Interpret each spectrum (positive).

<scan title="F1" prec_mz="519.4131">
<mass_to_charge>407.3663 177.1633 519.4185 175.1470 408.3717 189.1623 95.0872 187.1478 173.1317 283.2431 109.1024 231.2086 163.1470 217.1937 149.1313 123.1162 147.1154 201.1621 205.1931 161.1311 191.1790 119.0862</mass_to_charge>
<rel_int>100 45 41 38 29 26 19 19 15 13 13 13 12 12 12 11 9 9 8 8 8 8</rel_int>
<label>"" "C13H21+" "precursor" "" "" "C14H21+" "C7H11+" "C14H19+" "C13H17+" "C21H31+" "C8H13+" "" "" "C16H25+" "" "" "C11H15+" "C15H21+" "C15H25+" "" "" "C9H11+"</label>
</scan>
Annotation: Best ion formula, uncertain: C31H55N2O4+. This ion alone may not settle the call. (p = 0.86). tR 15.5 min.

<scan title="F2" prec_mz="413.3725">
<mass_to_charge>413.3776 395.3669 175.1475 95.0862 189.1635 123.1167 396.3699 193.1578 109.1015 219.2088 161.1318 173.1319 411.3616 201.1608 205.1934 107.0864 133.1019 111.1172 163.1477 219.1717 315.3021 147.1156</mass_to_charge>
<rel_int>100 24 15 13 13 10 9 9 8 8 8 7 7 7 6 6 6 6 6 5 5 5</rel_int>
<label>"precursor" "C29H47+ (loss of H2O)" "" "C7H11+" "C14H21+" "" "" "C13H21O+" "C8H13+" "C16H27+ (loss of C13H22O)" "" "C13H17+" "" "" "C15H25+" "C8H11+" "C10H13+" "C8H15+" "" "C15H23O+ (loss of C14H26)" "C23H39+ (loss of C6H10O)" "C11H15+"</label>
</scan>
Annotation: Best ion formula, uncertain: C29H49O+. A better scan would help confirm this. (p = 0.80). tR 15.5 min.

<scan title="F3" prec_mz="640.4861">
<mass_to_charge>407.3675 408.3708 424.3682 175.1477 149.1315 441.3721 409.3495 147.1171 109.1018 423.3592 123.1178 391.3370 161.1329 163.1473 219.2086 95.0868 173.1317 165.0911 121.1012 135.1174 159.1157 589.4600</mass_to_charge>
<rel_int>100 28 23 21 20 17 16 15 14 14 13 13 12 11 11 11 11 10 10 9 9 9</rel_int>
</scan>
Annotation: Low-mass fragments fit 109.1018 C8H13+, 95.0868 C7H11+. tR 15.5 min.

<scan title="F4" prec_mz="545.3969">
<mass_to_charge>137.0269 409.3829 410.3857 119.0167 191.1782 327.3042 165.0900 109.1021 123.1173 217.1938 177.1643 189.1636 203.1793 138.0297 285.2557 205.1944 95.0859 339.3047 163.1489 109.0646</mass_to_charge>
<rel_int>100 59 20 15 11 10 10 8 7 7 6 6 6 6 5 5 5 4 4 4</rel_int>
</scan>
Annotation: Low-mass fragments fit 109.1021 C8H13+. Tentative formulas, best first: C29H57N2O5S+ (score 0.22, explains 100%); C32H53N2O5+ (score 0.09, explains 94%). tR 15.5 min.

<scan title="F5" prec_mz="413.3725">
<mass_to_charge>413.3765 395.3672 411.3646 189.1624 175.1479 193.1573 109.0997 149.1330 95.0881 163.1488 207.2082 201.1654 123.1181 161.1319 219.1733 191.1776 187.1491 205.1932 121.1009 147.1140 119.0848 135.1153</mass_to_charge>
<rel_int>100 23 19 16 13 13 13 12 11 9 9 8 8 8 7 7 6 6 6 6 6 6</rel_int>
<label>"precursor" "C29H47+ (loss of H2O)" "" "C14H21+" "" "C13H21O+" "C8H13+" "" "" "" "C15H27+" "C15H21+" "" "" "C15H23O+ (loss of C14H26)" "" "C14H19+" "C15H25+" "" "" "C9H11+" ""</label>
</scan>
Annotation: Best ion formula, uncertain: C29H49O+. A better scan would help confirm this. (p = 0.68). tR 15.5 min.

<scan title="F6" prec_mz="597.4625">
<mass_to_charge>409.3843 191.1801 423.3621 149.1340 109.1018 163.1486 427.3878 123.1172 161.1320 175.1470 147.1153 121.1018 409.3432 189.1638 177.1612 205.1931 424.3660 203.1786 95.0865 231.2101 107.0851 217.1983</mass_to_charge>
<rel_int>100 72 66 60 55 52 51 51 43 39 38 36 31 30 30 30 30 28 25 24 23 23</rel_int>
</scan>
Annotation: Low-mass fragments fit 109.1018 C8H13+, 95.0865 C7H11+. Tentative formulas, best first: C42H61O2+ (score 0.17, explains 96%). tR 15.6 min.

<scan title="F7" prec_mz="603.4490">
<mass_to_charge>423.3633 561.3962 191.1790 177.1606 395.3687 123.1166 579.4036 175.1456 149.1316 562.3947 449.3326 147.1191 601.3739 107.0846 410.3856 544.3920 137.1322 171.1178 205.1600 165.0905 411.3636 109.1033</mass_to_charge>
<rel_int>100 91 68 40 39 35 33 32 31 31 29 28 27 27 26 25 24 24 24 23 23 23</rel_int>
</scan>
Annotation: Neutral losses: C3H6 to 561.3962. tR 15.6 min.

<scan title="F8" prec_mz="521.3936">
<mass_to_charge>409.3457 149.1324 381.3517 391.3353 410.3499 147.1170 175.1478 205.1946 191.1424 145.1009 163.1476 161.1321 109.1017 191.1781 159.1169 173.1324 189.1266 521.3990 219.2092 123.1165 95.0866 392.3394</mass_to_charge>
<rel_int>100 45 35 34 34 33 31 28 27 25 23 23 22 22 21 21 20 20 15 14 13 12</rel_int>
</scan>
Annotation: Low-mass fragments fit 109.1017 C8H13+, 95.0866 C7H11+. Tentative formulas, best first: C30H53N2O5+ (score 0.20, explains 100%). tR 15.6 min.

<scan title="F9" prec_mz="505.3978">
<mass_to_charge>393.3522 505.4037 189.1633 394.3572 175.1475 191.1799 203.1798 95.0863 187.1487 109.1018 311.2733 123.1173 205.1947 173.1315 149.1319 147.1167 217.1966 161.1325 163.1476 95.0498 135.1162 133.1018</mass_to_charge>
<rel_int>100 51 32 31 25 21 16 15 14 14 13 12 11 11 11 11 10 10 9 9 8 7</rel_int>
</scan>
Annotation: Low-mass fragments fit 109.1018 C8H13+, 95.0863 C7H11+. Tentative formulas, best first: C30H53N2O4+ (score 0.22, explains 100%). tR 15.6 min.

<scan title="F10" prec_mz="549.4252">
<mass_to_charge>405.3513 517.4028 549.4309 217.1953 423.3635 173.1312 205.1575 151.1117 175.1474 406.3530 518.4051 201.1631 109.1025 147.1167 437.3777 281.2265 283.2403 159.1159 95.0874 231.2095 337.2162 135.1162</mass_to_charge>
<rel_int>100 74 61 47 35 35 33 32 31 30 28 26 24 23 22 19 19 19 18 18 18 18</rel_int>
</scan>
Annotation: Neutral losses: CH4O to 517.4028. Low-mass fragments fit 109.1025 C8H13+. Tentative formulas, best first: C30H62O6P+ (score 0.30, explains 96%); C32H57N2O5+ (score 0.22, explains 92%). tR 15.6 min.

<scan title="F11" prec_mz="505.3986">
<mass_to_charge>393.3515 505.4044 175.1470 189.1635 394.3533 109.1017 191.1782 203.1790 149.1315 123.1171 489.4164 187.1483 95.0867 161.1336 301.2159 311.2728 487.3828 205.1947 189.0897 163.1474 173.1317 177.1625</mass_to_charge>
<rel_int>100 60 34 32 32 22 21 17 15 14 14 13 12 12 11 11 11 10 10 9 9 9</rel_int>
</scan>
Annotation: Low-mass fragments fit 109.1017 C8H13+, 95.0867 C7H11+. Tentative formulas, best first: C30H53N2O4+ (score 0.23, explains 96%). tR 15.6 min.

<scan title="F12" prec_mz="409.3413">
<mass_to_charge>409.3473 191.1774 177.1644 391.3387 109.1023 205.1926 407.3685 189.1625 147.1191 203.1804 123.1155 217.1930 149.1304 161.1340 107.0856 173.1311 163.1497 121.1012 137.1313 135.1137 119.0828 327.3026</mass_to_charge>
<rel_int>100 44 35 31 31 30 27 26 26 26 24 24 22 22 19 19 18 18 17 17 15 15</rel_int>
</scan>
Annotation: Low-mass fragments fit 109.1023 C8H13+. tR 15.6 min.

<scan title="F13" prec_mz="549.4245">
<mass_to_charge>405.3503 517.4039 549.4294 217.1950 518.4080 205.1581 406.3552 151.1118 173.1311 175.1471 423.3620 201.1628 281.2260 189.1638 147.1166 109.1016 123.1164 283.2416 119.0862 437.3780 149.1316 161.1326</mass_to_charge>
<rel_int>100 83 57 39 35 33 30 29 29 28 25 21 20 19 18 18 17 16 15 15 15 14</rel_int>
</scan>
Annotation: Low-mass fragments fit 109.1016 C8H13+. Tentative formulas, best first: C30H62O6P+ (score 0.18, explains 100%); C32H57N2O5+ (score 0.11, explains 100%). tR 15.6 min.

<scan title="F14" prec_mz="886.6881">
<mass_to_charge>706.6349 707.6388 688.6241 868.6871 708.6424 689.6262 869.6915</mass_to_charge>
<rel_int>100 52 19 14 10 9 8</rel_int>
<label>"C44H84NO5+ (loss of C6H12O6)" "" "C44H82NO4+ (loss of C6H14O7)" "C50H94NO10+ (loss of H2O)" "" "" ""</label>
</scan>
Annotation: Tentatively the lipid HexCer 44:2;O5 (C50H95NO11, [M+H]+). A better scan would help confirm this. (p = 0.65). tR 15.6 min.

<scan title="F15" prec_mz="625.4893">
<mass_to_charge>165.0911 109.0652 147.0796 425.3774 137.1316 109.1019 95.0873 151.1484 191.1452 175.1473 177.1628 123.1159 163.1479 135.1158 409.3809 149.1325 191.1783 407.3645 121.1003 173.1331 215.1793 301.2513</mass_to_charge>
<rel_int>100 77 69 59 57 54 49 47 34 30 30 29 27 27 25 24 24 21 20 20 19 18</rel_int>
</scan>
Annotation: Low-mass fragments fit 151.1484 C11H19+, 109.1019 C8H13+. Tentative formulas, best first: C40H65O5+ (score 0.08, explains 90%). tR 15.6 min.

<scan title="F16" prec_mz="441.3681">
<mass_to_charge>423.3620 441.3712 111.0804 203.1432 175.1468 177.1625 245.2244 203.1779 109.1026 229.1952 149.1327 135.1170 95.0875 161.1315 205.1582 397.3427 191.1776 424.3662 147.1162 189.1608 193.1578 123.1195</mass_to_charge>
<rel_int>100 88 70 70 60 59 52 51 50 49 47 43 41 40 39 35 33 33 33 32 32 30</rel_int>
<label>"C30H47O+ (loss of H2O)" "precursor" "C7H11O+" "C14H19O+" "" "C13H21+" "C18H29+ (loss of C12H20O2)" "C15H23+" "C8H13+" "C17H25+" "" "" "" "" "C14H21O+" "C28H45O+ (loss of C2H4O)" "" "" "C11H15+" "" "C13H21O+" ""</label>
</scan>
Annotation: Composition C30H49O2+; not identified further. A better scan would help confirm this. (p = 0.92). tR 15.7 min.

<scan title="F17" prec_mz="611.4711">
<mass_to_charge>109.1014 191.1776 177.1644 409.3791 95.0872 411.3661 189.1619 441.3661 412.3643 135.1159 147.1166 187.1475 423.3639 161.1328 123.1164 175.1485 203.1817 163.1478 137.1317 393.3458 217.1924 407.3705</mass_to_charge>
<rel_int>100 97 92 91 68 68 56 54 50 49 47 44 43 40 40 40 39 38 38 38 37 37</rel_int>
<label>"C8H13+" "" "C13H21+" "C30H49+" "C7H11+" "C29H47O+" "C14H21+" "" "" "" "C11H15+" "C14H19+" "C30H47O+ (loss of C9H16O4)" "" "" "" "" "" "C10H17+" "" "C16H25+" "C30H47+"</label>
</scan>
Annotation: Best ion formula, uncertain: C39H63O5+. This ion alone may not settle the call. (p = 0.65). tR 15.7 min.

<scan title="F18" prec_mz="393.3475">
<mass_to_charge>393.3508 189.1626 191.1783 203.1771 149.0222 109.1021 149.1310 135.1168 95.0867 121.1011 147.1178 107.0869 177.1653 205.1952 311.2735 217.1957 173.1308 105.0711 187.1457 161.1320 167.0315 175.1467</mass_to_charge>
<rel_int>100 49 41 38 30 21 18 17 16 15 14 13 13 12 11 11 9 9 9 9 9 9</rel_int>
<label>"precursor" "C14H21+" "" "C15H23+ (loss of C14H22)" "" "C8H13+" "" "" "C7H11+" "" "C11H15+" "C8H11+" "C13H21+" "C15H25+ (loss of C14H20)" "C23H35+ (loss of C6H10)" "C16H25+ (loss of C13H20)" "C13H17+" "C8H9+" "C14H19+" "" "" ""</label>
</scan>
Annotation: Best ion formula, uncertain: C29H45+. (p = 0.75). tR 15.7 min.

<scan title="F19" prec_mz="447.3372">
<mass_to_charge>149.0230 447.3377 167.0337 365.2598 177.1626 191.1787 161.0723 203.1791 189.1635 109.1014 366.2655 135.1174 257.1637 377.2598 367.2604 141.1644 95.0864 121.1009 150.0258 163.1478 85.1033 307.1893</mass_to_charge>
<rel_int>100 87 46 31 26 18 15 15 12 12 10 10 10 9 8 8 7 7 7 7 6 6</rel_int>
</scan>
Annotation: Best ion formula, uncertain: C30H48K+. This ion alone may not settle the call. tR 15.7 min.

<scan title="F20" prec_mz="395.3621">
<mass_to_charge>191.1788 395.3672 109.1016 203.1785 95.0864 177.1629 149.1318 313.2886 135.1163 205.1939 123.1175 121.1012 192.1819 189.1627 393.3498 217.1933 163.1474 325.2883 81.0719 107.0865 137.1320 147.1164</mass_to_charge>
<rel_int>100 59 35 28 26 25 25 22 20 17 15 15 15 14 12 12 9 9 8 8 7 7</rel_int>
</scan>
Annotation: Low-mass fragments fit 109.1016 C8H13+, 107.0865 C8H11+, 95.0864 C7H11+. Tentative formulas, best first: C24H47N2O2+ (score 0.34, explains 89%). tR 15.7 min.

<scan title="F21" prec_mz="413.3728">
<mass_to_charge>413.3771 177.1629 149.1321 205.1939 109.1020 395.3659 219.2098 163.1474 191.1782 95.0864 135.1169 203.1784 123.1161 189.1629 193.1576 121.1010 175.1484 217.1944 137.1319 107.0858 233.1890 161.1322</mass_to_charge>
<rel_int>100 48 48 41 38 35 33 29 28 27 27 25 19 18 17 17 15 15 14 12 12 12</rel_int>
<label>"precursor" "C13H21+" "" "C15H25+" "C8H13+" "C29H47+ (loss of H2O)" "C16H27+ (loss of C13H22O)" "" "" "C7H11+" "" "C15H23+" "" "C14H21+" "C13H21O+" "" "" "C16H25+ (loss of C13H24O)" "C10H17+" "C8H11+" "C16H25O+ (loss of C13H24)" ""</label>
</scan>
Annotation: Likely formula C29H48O ([M+H]+, ion C29H49O+). (p = 0.89). tR 15.7 min.

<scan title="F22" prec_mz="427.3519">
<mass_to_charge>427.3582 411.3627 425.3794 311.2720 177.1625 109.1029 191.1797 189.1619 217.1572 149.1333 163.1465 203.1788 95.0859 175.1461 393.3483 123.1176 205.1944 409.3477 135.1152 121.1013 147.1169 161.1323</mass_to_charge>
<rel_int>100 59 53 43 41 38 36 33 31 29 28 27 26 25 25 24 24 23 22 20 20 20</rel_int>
<label>"precursor" "" "" "C23H35+ (loss of C6H12O2)" "C13H21+" "C8H13+" "" "C14H21+" "C15H21O+" "" "" "C15H23+" "C7H11+" "" "" "" "C15H25+" "C29H45O+ (loss of H2O)" "" "" "C11H15+" ""</label>
</scan>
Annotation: Best ion formula, uncertain: C29H47O2+. A better scan would help confirm this. (p = 0.85). tR 15.8 min.

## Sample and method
Source given for the study: eudicotyledons
Mass spectrometer: Maxis II q-TOF
Preparation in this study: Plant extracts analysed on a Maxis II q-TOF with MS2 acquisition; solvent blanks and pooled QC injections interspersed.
Title: Various plant parts
